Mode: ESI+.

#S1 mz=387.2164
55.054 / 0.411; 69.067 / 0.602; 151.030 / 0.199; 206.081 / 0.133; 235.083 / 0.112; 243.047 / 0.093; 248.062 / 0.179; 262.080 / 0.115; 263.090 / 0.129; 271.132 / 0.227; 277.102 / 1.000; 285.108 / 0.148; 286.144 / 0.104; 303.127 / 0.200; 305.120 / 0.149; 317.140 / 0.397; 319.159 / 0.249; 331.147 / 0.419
Ion formula probably C23H31O5+. Much of the strong signal is not assigned to this ion. tR 1662 s.

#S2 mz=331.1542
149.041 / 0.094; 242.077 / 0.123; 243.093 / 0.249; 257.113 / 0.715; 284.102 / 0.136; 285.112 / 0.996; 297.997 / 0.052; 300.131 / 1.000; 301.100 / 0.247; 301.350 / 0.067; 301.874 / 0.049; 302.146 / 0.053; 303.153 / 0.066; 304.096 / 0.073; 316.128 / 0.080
Likely formula C19H22O5 ([M+H]+, ion C19H23O5+). Much of the strong signal is not assigned to this ion. tR 1629 s.

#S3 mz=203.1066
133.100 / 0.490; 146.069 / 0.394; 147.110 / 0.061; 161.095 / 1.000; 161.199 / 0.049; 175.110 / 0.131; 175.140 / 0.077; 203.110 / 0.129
Ion formula C13H15O2+; adduct and structure open. A better scan would help confirm this. tR 1616 s.
Fragment ions: 133.100 C10H13+ loss of C3H2O2 | 161.095 C11H13O+ loss of C2H2O | 175.110 C12H15O+ loss of CO

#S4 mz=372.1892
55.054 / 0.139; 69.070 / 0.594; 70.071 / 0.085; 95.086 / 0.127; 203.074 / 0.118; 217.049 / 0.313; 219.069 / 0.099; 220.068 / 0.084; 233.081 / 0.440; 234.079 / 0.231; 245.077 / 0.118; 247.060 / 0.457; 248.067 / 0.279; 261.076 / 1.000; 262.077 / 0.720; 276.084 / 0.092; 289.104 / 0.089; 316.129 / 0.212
[M+H]+ of C22H26O5; best candidate, uncertain: Furaquinocin C, COC1=C(C)C(=O)c2c(cc(O)c3c2OC(C)C3(C)CCC=C(C)C)C1=O. The selected precursor is its M+1 isotope peak. tR 1626 s.

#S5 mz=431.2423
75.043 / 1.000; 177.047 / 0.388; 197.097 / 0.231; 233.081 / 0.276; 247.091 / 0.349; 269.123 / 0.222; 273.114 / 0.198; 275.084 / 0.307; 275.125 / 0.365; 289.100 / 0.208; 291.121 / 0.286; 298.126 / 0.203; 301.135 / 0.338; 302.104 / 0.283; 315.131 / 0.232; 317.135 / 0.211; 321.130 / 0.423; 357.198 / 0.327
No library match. No formula scored well. Fragments with one fitting formula: 75.043 C3H7O2+. tR 1650 s.

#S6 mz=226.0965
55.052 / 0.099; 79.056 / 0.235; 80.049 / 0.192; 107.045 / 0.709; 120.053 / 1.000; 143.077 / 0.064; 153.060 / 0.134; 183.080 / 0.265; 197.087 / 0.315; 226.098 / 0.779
Ion formula probably C13H12N3O+. A better scan would help confirm this. Much of the strong signal is not assigned to this ion. tR 1622 s.

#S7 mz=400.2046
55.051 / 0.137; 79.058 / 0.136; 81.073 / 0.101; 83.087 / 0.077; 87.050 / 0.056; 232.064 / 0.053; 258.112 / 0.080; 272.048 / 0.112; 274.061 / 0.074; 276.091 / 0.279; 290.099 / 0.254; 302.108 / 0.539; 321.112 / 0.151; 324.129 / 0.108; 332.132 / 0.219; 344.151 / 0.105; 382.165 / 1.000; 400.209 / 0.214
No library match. Formula candidates: C22H27FN3O3+, score 0.09. Fragments with one fitting formula: 83.087 C6H11+. tR 1614 s.

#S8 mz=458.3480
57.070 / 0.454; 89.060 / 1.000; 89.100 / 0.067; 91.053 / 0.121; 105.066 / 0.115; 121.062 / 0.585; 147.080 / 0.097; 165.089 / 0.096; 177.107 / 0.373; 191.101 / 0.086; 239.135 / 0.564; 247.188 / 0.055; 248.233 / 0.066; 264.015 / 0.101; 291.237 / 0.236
Ion formula probably C25H48NO6+. tR 1648 s.
Fragment ions: 57.070 C4H9+ | 91.053 C7H7+ | 147.080 C10H11O+ | 165.089 C10H13O2+ | 247.188 C13H27O4+

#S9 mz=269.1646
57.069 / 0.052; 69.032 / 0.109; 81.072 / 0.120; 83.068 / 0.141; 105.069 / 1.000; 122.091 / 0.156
Tentatively 1,3-Diphenethylurea, O=C(NCCc1ccccc1)NCCc1ccccc1 or a related isomer (C17H20N2O, [M+H]+). Likely class: Benzene and substituted derivatives. tR 1638 s.
Fragment ions: 57.069 C4H9+ | 69.032 C4H5O+ | 105.069 C8H9+ loss of C9H12N2O
Possible structures for C17H20N2O [M+H]+ (probability): 1,3-Diphenethylurea, O=C(NCCc1ccccc1)NCCc1ccccc1 26% | not listed 74%

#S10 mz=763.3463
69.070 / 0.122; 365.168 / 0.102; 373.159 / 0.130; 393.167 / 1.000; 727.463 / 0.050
[2M+Na]+ of C22H26O5; best candidate, uncertain: Furaquinocin C, COC1=C(C)C(=O)c2c(cc(O)c3c2OC(C)C3(C)CCC=C(C)C)C1=O. Another ion of the same compound would help confirm this. tR 1623 s.
Fragment ions: 69.070 C5H9+ | 365.168 C21H26NaO4+

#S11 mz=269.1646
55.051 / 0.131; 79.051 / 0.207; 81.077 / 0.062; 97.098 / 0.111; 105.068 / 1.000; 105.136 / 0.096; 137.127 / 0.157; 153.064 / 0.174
Likely formula C17H20N2O ([M+H]+, ion C17H21N2O+). tR 1608 s.
Fragment ions: 105.068 C8H9+ loss of C9H12N2O
Possible structures for C17H20N2O [M+H]+ (probability): 1,3-Diphenethylurea, O=C(NCCc1ccccc1)NCCc1ccccc1 50% | not listed 50%

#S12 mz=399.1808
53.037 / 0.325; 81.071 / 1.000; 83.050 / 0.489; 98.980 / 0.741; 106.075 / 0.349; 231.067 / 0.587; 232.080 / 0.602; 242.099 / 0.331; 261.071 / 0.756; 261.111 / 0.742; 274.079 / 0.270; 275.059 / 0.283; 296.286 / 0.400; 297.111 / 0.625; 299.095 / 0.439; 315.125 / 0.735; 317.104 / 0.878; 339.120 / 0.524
Ion formula probably C23H27O6+. tR 1617 s.
Fragment ions: 53.037 C4H5+ | 81.071 C6H9+ | 83.050 C5H7O+ | 231.067 C13H11O4+ loss of C10H16O2 | 261.111 C15H17O4+ loss of C8H10O2 | 297.111 C18H17O4+ loss of C5H10O2 | 315.125 C18H19O5+ loss of C5H8O | 317.104 C17H17O6+ loss of C6H10 | 339.120 C20H19O5+ loss of C3H8O

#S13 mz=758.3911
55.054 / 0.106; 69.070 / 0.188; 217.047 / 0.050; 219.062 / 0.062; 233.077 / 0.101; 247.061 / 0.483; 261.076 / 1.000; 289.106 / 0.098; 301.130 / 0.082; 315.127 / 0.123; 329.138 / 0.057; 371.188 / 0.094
[2M+NH4]+ of C22H26O5; best candidate, uncertain: Furaquinocin C, COC1=C(C)C(=O)c2c(cc(O)c3c2OC(C)C3(C)CCC=C(C)C)C1=O. Likely class: Naphthofurans. Another ion of the same compound would help confirm this. tR 1626 s.
Fragment ions: 55.054 C4H7+ | 69.070 C5H9+ | 217.047 C12H9O4+ | 247.061 C13H11O5+ | 261.076 C14H13O5+ | 289.106 C16H17O5+ | 315.127 C11H23O10+ | 329.138 C19H21O5+

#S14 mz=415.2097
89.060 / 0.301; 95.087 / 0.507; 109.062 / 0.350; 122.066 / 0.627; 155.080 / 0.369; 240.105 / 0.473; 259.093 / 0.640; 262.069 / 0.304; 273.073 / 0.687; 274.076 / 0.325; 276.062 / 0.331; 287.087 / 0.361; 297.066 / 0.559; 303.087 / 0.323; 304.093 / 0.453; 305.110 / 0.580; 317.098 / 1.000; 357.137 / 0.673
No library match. No formula scored well. Fragments with one fitting formula: 95.087 C7H11+, 89.060 C4H9O2+. tR 1654 s.

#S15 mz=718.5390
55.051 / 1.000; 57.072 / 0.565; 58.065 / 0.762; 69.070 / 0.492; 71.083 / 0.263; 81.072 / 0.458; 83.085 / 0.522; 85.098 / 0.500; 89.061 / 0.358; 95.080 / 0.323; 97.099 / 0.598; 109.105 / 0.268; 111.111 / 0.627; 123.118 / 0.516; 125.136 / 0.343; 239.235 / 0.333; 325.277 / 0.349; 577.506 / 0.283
Ion formula C39H77NO8P+; adduct and structure open. Much of the strong signal is not assigned to this ion. tR 1618 s.

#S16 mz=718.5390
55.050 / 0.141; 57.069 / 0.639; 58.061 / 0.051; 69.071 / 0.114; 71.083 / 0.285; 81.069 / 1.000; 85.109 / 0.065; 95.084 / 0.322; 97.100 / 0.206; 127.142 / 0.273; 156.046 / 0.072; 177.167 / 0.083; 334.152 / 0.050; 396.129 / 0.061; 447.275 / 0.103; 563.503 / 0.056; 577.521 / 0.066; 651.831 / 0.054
Probably PE 34:1, C39H76NO8P, as [M+H]+. tR 1650 s.
Fragment ions: 57.069 C4H9+ | 69.071 C5H9+ | 81.069 C6H9+ | 95.084 C7H11+ | 97.100 C7H13+ | 156.046 C10H6NO+ | 563.503 C36H67O4+ loss of C3H10NO4P | 577.521 C37H69O4+ loss of C2H8NO4P

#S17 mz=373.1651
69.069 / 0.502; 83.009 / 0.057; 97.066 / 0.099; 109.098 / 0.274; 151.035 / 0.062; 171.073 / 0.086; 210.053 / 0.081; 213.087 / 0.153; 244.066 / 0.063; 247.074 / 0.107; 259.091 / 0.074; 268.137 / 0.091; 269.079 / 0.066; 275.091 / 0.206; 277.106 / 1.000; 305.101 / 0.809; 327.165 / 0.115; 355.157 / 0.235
Ion formula probably C21H25O6+. tR 1615 s.
Fragment ions: 69.069 C5H9+ | 97.066 C6H9O+ | 269.079 C16H13O4+ loss of C5H12O2 | 275.091 C15H15O5+ loss of C6H10O | 277.106 C15H17O5+ loss of C6H8O | 305.101 C16H17O6+ loss of C5H8 | 355.157 C21H23O5+ loss of H2O

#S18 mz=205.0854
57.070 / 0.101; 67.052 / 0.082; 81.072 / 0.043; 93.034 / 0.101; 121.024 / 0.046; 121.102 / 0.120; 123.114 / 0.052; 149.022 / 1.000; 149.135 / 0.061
[M+H-H2O]+ of C12H14O4; best candidate, uncertain: Monobutyl phthalate, CCCCOC(=O)c1ccccc1C(=O)O. Likely class: Benzene and substituted derivatives. tR 1634 s.
Fragment ions: 57.070 C4H9+ loss of C8H4O3 | 67.052 C5H7+ loss of C7H6O3 | 93.034 C6H5O+ loss of C6H8O2 | 121.102 C9H13+ loss of C3O3 | 149.022 C8H5O3+ loss of C4H8
Possible structures for C12H14O4 [M+H-H2O]+ (probability): Monobutyl phthalate, CCCCOC(=O)c1ccccc1C(=O)O 55% | not listed 45%

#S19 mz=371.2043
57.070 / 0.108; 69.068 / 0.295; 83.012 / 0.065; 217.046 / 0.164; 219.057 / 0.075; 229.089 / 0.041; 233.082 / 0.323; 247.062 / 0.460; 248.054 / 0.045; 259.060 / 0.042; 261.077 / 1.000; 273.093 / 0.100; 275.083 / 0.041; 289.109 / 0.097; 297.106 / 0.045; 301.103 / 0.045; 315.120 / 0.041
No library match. No formula scored well. Fragments with one fitting formula: 69.068 C5H9+, 57.070 C4H9+. tR 1632 s.

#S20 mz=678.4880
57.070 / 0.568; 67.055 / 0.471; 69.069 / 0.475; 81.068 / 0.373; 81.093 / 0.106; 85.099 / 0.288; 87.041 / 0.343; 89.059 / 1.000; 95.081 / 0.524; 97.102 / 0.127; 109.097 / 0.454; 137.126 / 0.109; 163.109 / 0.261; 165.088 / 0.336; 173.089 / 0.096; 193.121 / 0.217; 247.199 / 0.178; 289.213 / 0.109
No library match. No formula scored well. Fragments with one fitting formula: 97.102 C7H13+, 89.059 C4H9O2+, 69.069 C5H9+, 67.055 C5H7+, 57.070 C4H9+. tR 1637 s.

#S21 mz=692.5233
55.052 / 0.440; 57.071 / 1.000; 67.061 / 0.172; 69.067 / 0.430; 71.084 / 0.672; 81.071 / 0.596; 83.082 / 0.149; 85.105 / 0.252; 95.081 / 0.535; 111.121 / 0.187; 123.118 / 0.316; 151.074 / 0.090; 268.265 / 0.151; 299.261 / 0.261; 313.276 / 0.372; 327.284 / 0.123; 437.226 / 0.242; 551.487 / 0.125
Probably PE 32:0, C37H74NO8P, as [M+H]+. tR 1608 s.
Fragment ions: 57.071 C4H9+ | 71.084 C5H11+ | 81.071 C6H9+ | 123.118 C9H15+ | 151.074 C9H11O2+ | 268.265 C17H34NO+ | 437.226 C20H38O8P+

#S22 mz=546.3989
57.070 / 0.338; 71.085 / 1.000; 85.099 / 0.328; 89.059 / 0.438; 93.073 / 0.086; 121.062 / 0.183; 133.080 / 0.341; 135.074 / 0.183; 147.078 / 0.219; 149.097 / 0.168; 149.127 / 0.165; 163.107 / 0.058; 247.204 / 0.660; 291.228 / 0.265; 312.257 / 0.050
Tentatively CCCCCCCCCc1ccc(OCCOCCOCCOCCOCCOCCOCCO)cc1 or a related isomer (C29H52O8, [M+NH4]+). Likely class: Phenol ethers. tR 1641 s.
Fragment ions: 57.070 C4H9+ | 71.085 C5H11+ | 147.078 C10H11O+ | 149.097 C10H13O+ | 247.204 C17H27O+ | 291.228 C19H31O2+
Possible structures for C29H52O8 [M+NH4]+ (probability): CCCCCCCCCc1ccc(OCCOCCOCCOCCOCCOCCOCCO)cc1 40% | CCCCCCC(C)(C)c1ccc(OCCOCCOCCOCCOCCOCCOCCO)cc1 6% | CCC(C)CCC(CC)c1ccc(OCCOCCOCCOCCOCCOCCOCCO)cc1 5% | CC(C)CCCCCCc1ccc(OCCOCCOCCOCCOCCOCCOCCO)cc1 3% | not listed 46%

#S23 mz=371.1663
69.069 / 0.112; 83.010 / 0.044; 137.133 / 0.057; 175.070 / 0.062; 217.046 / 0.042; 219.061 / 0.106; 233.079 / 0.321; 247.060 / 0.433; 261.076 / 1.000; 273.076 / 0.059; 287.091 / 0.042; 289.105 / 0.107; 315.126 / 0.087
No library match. No formula scored well. Fragments with one fitting formula: 137.133 C10H17+, 69.069 C5H9+. tR 1625 s.

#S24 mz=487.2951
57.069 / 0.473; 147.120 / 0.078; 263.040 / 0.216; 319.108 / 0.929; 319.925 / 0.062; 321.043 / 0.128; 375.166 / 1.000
Ion formula probably C29H44O4P+. Another ion of the same compound would help confirm this. tR 1605 s.
Fragment ions: 57.069 C4H9+ | 319.108 C17H20O4P+ loss of C12H24

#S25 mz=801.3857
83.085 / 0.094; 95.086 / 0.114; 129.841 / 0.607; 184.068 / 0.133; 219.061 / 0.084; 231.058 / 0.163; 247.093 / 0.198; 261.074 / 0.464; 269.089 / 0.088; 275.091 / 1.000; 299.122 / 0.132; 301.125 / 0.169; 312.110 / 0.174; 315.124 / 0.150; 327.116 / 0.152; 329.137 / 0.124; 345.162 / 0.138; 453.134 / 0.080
Ion formula probably C46H57O12+. tR 1656 s.
Fragment ions: 83.085 C6H11+ | 95.086 C7H11+ | 247.093 C14H15O4+ | 261.074 C14H13O5+ | 269.089 C9H17O9+ | 275.091 C15H15O5+ | 315.124 C18H19O5+ | 327.116 C26H15+ | 329.137 C19H21O5+ | 345.162 C27H21+
Possible structures for C46H56O12 [M+H]+ (probability): CC(=O)c1c(C)cc2cc(C(=O)O)cc(OC3OC4C(O)CCC5OC4(CC4C6=C5CC=C6C5(CCCO)COCC6CC7(CCCC7)CC4C65)C(O)C3O)c2c1O 14% | not listed 86%

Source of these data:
Source: Streptomyces sp.
MS platform: 6530A Q-TOF LC/MS
Strain: KL118A
Latitude and longitude as deposited: 18.06 N, 89.48 W
Title: Mexican Actinobacterial Isolates
